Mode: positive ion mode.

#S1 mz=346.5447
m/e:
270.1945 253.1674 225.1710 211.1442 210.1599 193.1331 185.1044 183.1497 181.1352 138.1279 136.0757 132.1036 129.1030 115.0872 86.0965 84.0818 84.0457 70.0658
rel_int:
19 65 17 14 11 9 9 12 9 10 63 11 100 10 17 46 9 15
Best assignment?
By mass alone: 138.1279 C9H16N+, 136.0757 C8H10NO+, 86.0965 C5H12N+. Possible markers: 136.0757 (tyrosine immonium), 86.0965 (leucine or isoleucine immonium). No confident formula. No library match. RT 213 s.

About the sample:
Source given for the study: food metagenome
Acquired on: maXis
Extract: ethanol-water
Method: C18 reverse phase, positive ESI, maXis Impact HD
Material: food
Title: GFOP - Food - Plate1-26;28
